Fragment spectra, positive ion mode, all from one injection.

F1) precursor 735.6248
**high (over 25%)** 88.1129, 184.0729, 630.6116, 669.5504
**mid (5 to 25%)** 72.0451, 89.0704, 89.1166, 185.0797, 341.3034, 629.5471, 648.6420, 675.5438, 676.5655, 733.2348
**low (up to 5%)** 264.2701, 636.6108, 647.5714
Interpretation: Low-mass fragments fit 89.0704 C3H9N2O+, 88.1129 C5H14N+, 72.0451 C3H6NO+. Eluted at 8.4 min.

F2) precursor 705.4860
**high (over 25%)** 313.2722 [C19H37O3+], 314.2757, 392.2934 [C24H40O4+•], 393.2969 [C24H41O4+], 564.5403
**mid (5 to 25%)** 184.0728 [C9H12O4+•], 436.2842, 437.2818 [C27H42KO2+], 687.5502
**low (up to 5%)** 257.2437, 294.3187, 295.3185, 307.2996 [C21H39O+], 308.3003, 341.3118, 563.5535
Interpretation: Tentative composition C43H70KO5+. Eluted at 7.5 min.

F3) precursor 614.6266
**high (over 25%)** 264.2686 [C18H34N+], 614.6218 [C42H80NO+ (precursor)]
**mid (5 to 25%)** 579.5278
**low (up to 5%)** 313.2730, 341.3025, 597.5350
Interpretation: A weak lead: Cer 42:1;O2, C42H83NO3, [M+H-2H2O]+. Eluted at 8.9 min.

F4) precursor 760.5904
**high (over 25%)** 575.5031 [C37H67O4+], 619.4750, 702.5616
**mid (5 to 25%)** 184.0736 [C5H15NO4P+], 700.5482
Interpretation: Ion C42H83NO8P+, likely [M+H]+ of C42H82NO8P; structure open. Class: Glycerophospholipids. A better scan would help confirm this. Eluted at 5.3 min.

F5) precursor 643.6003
**high (over 25%)** 608.5593 [C38H74NO4+ (H2O + NH3 lost)]
**mid (5 to 25%)** 340.2903, 341.2979, 342.3070, 343.3104 [C23H39N2+], 344.3140 [C20H42NO3+], 606.5562, 626.5672 [C38H76NO5+ (NH3 lost)]
**low (up to 5%)** 339.2856, 607.5461
Interpretation: Tentative composition C38H79N2O5+. Eluted at 8.5 min.

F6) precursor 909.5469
**high (over 25%)** 909.5524 [C47H83NaO13P+ (precursor)]
**mid (5 to 25%)** 627.5374 [C41H71O4+], 808.5810
**low (up to 5%)** 283.0240, 632.5663, 649.4989, 892.5413 [C47H82NaO12P+•]
Interpretation: Tentative composition C47H83NaO13P+. Class: Glycerophospholipids. Eluted at 6.0 min.

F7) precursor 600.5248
**high (over 25%)** 311.2586 [C19H35O3+], 313.2724 [C19H37O3+], 547.4688 [C35H63O4+ (2 H2O + NH3 lost)], 565.4843 [C35H65O5+ (H2O + NH3 lost)]
**mid (5 to 25%)** 270.2466, 309.2432 [C19H33O3+], 339.2924, 582.5108 [C35H68NO5+ (H2O lost)], 583.4907 [C35H67O6+ (NH3 lost)]
**low (up to 5%)** 283.2302, 329.2718, 415.2509, 582.4992
Interpretation: Tentative composition C35H70NO6+. Eluted at 5.6 min.

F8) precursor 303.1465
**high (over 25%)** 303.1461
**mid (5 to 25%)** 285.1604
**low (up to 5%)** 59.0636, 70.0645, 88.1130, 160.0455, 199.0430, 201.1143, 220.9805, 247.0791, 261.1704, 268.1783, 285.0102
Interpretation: Low-mass fragments fit 88.1130 C5H14N+, 70.0645 C4H8N+. Eluted at 8.8 min.

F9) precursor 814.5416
**high (over 25%)** 629.5496 [C41H73O4+], 673.5189 [C45H69O4+], 814.5525
Interpretation: Ion formula C47H77NO8P+; adduct and structure open. Class: Glycerophospholipids. A better scan would help confirm this. Eluted at 6.3 min.

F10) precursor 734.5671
**high (over 25%)** 593.5521 [C38H73O4+], 734.5707 [C40H81NO8P+ (precursor)]
**mid (5 to 25%)** 184.0736 [C5H15NO4P+]
Interpretation: Tentative composition C40H81NO8P+. Class: Glycerophospholipids. Eluted at 7.5 min.

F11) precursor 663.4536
**high (over 25%)** 495.2656 [C30H40O4P+], 551.3266 [C34H48O4P+], 607.3898 [C38H56O4P+ (C4H8 lost)], 663.4548 [C42H64O4P+ (precursor)]
**mid (5 to 25%)** 439.2030 [C26H32O4P+], 645.6413
**low (up to 5%)** 263.2581, 276.2685, 327.0780, 383.1395 [C22H24O4P+], 407.3652, 627.6246
Interpretation: Likely Tris(2,4-di-tert-butylphenyl)phosphate, CC(C)(C)c1ccc(OP(=O)(Oc2ccc(C(C)(C)C)cc2C(C)(C)C)Oc2ccc(C(C)(C)C)cc2C(C)(C)C)c(C(C)(C)C)c1 or a close isomer (C42H63O4P, [M+H]+). Class: Organic phosphoric acids and derivatives. Eluted at 8.8 min.
Structure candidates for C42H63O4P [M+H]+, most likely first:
Tris(2,4-di-tert-butylphenyl)phosphate, CC(C)(C)c1ccc(OP(=O)(Oc2ccc(C(C)(C)C)cc2C(C)(C)C)Oc2ccc(C(C)(C)C)cc2C(C)(C)C)c(C(C)(C)C)c1: 0.38
tris(3,5-ditert-butylphenyl) phosphate, CC(C)(C)c1cc(OP(=O)(Oc2cc(C(C)(C)C)cc(C(C)(C)C)c2)Oc2cc(C(C)(C)C)cc(C(C)(C)C)c2)cc(C(C)(C)C)c1: 0.04
something else: 0.58

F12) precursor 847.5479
**high (over 25%)** 365.3040 [C23H41O3+], 385.2757 [C25H37O3+], 787.5201, 787.5534
**mid (5 to 25%)** 184.0726 [C9H12O4+•], 363.2880 [C23H39O3+], 387.2908 [C25H39O3+], 587.4877 [C34H67O7+], 587.5071, 675.5294, 704.5049, 705.5237 [C42H74O6P+], 730.5207, 730.5529, 789.6307, 803.5300, 829.5322 [C48H78O9P+ (H2O lost)], 830.4910
Interpretation: Tentative composition C48H80O10P+. Eluted at 5.4 min.

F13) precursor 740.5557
**high (over 25%)** 740.5568 [C42H79NO7P+ (precursor)]
**mid (5 to 25%)** 349.2719 [C22H37O3+], 363.2881 [C23H39O3+], 378.2778, 392.2922, 599.5297
**low (up to 5%)** 265.2708, 271.2423 [C20H31+], 293.2797, 313.2762 [C22H35N+•], 335.2518, 472.2877, 486.3036, 559.5631, 578.5695, 625.5266, 722.5421 [C42H77NO6P+ (H2O lost)], 738.2015
Interpretation: Ion C42H79NO7P+, likely [M+H]+ of C42H78NO7P; structure open. Class: Glycerophospholipids. Eluted at 7.4 min.

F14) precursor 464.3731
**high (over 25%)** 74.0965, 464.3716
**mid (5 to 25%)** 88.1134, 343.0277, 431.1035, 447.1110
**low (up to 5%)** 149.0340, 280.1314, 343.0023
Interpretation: Candidate ion formulas, none certain: C28H50NO4+, score 0.10. Low-mass fragments fit 74.0965 C4H12N+. Eluted at 9.1 min.

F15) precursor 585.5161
**high (over 25%)** 312.2620, 313.2652 [C21H33N2+], 550.4821 [C34H64NO4+ (H2O + NH3 lost)], 585.5215 [C34H69N2O5+ (precursor)]
**mid (5 to 25%)** 284.2308, 285.2347, 286.2426, 311.2584 [C19H35O3+], 314.2672 [C18H36NO3+], 339.2904 [C21H39O3+], 340.2920, 341.2923, 342.2979 [C20H40NO3+], 548.4785, 568.4888 [C34H66NO5+ (NH3 lost)]
**low (up to 5%)** 287.2441, 549.4760
Interpretation: Tentative composition C34H69N2O5+. Another ion of the same compound would help confirm this. Eluted at 7.0 min.

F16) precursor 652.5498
**high (over 25%)** 381.2986, 652.5571
**mid (5 to 25%)** 328.2917, 353.2664, 575.5012, 617.5394, 634.6265, 635.5468
**low (up to 5%)** 286.2698, 313.2728, 314.2779, 327.2894, 329.2937, 355.2871, 365.3030, 379.2963, 547.4744, 616.5966
Interpretation: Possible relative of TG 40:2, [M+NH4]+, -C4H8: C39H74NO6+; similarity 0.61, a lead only. Candidate ion formulas, none certain: C39H74NO6+, score 0.46. Eluted at 8.0 min.

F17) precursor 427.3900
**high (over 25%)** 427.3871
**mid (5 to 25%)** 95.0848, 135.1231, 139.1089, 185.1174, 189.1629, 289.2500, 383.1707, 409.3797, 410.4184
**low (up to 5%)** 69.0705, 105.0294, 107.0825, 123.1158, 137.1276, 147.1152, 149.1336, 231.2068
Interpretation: Mass differences fit H2O to 409.3797. Low-mass fragments fit 95.0848 C7H11+, 69.0705 C5H9+. Eluted at 5.4 min.

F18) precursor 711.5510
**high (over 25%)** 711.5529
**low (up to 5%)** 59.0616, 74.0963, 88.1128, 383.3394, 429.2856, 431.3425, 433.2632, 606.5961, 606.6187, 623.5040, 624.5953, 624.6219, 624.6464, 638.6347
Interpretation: Tentative composition C43H76NaO6+. Another ion of the same compound would help confirm this. Eluted at 8.7 min.

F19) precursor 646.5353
**high (over 25%)** 629.5135 [C40H69O5+ (NH3 lost)], 646.5382 [C40H72NO5+ (precursor)]
**mid (5 to 25%)** 299.2597, 311.2573 [C19H35O3+], 313.2684, 323.2562 [C20H35O3+], 325.2742 [C20H37O3+], 337.2738 [C21H37O3+], 339.2859, 361.2742 [C23H37O3+], 611.5048 [C40H67O4+ (H2O + NH3 lost)]
**low (up to 5%)** 269.2234, 287.2363 [C20H31O+], 327.2912, 349.2745 [C22H37O3+], 363.2863 [C23H39O3+], 377.3003, 387.2827
Interpretation: Tentative composition C40H72NO5+. Class: Glycerolipids. Eluted at 7.4 min.

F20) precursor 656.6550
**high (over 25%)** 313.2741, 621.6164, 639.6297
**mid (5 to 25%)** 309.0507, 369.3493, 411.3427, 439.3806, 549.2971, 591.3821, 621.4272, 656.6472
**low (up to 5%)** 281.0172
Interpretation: Candidate ion formulas, none certain: C41H86NO4+, score 0.74. Top candidate: [M+NH4]+ of C41H82O4. Assuming C41H86NO4+: main product ions: 639.6297 C41H83O4+, 621.6164 C41H81O3+, 313.2741 C19H37O3+. Mass differences fit NH3 to 639.6297, H2O + NH3 to 621.6164. Eluted at 9.7 min.

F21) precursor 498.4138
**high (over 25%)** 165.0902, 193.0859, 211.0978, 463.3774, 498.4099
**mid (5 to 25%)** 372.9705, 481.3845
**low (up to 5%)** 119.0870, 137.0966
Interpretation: Candidate ion formulas, none certain: C29H56NO5+, score 0.67. Assuming C29H56NO5+: fragment formulas: 463.3774 C29H51O4+, 193.0859 C11H13O3+, 165.0902 C10H13O2+, 137.0966 C9H13O+. Mass differences fit H2O + NH3 to 463.3774. Eluted at 5.5 min.

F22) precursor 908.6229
**high (over 25%)** 630.5496, 631.5560, 908.6146 [C47H91NO13P+ (precursor)]
**mid (5 to 25%)** 629.5509 [C41H73O4+], 891.5864
**low (up to 5%)** 313.2739 [C19H37O3+], 341.3051, 342.3076, 549.4885
Interpretation: Ion C47H91NO13P+, likely [M+NH4]+ of C47H87O13P; structure open. Eluted at 6.3 min.

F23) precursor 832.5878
**high (over 25%)** 832.5812 [C48H83NO8P+ (precursor)]
**mid (5 to 25%)** 184.0725 [C5H15NO4P+]
**low (up to 5%)** 185.0753, 605.3926 [C35H58O6P+], 732.5481
Interpretation: Probably PC 40:7, C48H82NO8P, as [M+H]+. Eluted at 5.9 min.

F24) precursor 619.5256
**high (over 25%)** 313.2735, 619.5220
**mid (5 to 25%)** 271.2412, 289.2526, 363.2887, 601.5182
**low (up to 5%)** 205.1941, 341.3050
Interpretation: Candidate ion formulas, none certain: C34H71N2O7+, score 0.52; C39H71O5+, score 0.42. Top candidate: [M+H]+ of C34H70N2O7. Assuming C34H71N2O7+: fragments: 601.5182 C34H69N2O6+, 313.2735 C19H37O3+, 289.2526 C20H33O+, 271.2412 C20H31+, 205.1941 C15H25+. Eluted at 7.9 min.

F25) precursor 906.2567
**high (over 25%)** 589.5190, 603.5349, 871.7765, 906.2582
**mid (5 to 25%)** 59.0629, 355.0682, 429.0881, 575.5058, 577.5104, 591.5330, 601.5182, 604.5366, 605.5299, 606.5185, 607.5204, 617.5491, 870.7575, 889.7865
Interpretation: Reads as siloxane background ion. A better scan would help confirm this. Eluted at 9.4 min.

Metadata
Organism or sample type: Homo sapiens
Medium: delipidated serum DMEM
Strain: HuH-7_Lok
Treatment: BSA-oleate
Dose: 200 µM oleate for 24 h
Genotype: PPP1R3B knockdown (shRNA)
Material: HuH-7_Lok liver cell line cells
Title: Metabolomics Workbench ST000679 - GNPS - Functional genomics study on Non Alcoholic fatty liver disease (NAFLD) - part II
Tags: Metabolomics Workbench, ST000679, MS analysis
